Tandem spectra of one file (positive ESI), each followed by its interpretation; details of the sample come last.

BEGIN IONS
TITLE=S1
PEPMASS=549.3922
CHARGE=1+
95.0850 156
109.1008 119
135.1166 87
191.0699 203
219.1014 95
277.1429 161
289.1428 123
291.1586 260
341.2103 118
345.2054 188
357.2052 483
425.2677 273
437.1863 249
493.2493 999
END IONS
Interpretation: Ion formula probably C36H53O4+. Elutes at 16.5 min.
Assigned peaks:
- 425.2677: C27H37O4+ (loss of C9H16)
- 357.2052: C22H29O4+ (loss of C14H24)
- 345.2054: C21H29O4+
- 341.2103: C22H29O3+
- 291.1586: C17H23O4+
- 289.1428: C17H21O4+
- 277.1429: C16H21O4+
- 219.1014: C13H15O3+
- 191.0699: C11H11O3+
- 135.1166: C10H15+
- 109.1008: C8H13+
- 95.0850: C7H11+

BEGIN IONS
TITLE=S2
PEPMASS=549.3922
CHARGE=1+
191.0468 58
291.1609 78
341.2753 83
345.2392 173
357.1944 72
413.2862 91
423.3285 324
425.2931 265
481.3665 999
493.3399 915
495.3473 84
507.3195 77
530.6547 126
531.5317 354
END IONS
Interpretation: Ion formula probably C36H53O4+. This scan alone may not settle the call. Elutes at 16.5 min.

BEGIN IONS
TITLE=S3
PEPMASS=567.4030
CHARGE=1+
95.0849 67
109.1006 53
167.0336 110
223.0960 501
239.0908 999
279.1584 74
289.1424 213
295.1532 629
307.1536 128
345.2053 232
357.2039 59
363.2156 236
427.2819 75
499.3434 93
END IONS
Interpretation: Tentatively Furoadhyperforin B, CCC(C)C(=O)C12C(=O)C3=C(OC(C(C)(C)O)C3)C(CC=C(C)C)(CC(CC=C(C)C)C1(C)CCC=C(C)C)C2=O or a related isomer (C36H54O5, [M+H]+). Elutes at 16.5 min.
Assigned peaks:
- 427.2819: C27H39O4+ (loss of C9H16O)
- 363.2156: C21H31O5+
- 357.2039: C22H29O4+
- 345.2053: C21H29O4+
- 307.1536: C17H23O5+
- 295.1532: C16H23O5+
- 289.1424: C17H21O4+
- 279.1584: C16H23O4+
- 239.0908: C12H15O5+
- 223.0960: C12H15O4+
- 167.0336: C8H7O4+
- 109.1006: C8H13+
- 95.0849: C7H11+

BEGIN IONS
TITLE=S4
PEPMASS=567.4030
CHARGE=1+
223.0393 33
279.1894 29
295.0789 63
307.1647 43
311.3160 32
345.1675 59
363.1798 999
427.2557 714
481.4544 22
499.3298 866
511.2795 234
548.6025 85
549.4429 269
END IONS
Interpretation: Ion formula C36H55O5+; adduct and structure open. This scan alone may not settle the call. Some main peaks are unassigned, so the spectrum may be mixed. Elutes at 16.5 min.

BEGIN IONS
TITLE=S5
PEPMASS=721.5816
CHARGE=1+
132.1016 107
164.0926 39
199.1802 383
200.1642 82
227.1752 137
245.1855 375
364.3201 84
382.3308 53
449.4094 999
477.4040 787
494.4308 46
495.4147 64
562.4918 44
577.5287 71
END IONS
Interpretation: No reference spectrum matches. Tentative formulas, best first: C39H82N2O7P+, score 0.21. Small ions: 132.1016 C6H14NO2+. Elutes at 16.5 min.

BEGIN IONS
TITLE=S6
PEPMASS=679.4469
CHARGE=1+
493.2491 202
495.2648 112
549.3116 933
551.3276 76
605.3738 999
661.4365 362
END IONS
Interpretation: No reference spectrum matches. Tentative formulas, best first: C42H64O5P+, score 0.45; C49H59O2+, score 0.29; C32H63N4O11+, score 0.21. Neutral losses: H2O to 661.4365. Elutes at 16.6 min.

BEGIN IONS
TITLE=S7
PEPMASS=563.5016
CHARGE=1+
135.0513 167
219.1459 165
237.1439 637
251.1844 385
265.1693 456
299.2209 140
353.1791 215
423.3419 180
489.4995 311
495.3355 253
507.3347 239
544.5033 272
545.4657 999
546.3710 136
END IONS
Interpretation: Ion formula probably C36H67O4+. This scan alone may not settle the call. Elutes at 16.6 min.

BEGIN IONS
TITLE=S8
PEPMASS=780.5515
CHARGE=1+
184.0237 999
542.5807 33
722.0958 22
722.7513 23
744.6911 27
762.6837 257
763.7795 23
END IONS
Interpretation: Likely formula C44H78NO8P ([M+H]+, ion C44H79NO8P+). This scan alone may not settle the call. Elutes at 16.6 min.
Assigned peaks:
- 184.0237: C7H6NO5+

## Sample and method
Source given for the study: soil microbial community
Mass spectrometer: LTQ Orbitrap Velos Pro
Study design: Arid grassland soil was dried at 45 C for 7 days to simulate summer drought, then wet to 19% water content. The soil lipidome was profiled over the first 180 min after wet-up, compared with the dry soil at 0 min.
Time: 180 min after wet-up
Material: arid grassland soil
Treatment: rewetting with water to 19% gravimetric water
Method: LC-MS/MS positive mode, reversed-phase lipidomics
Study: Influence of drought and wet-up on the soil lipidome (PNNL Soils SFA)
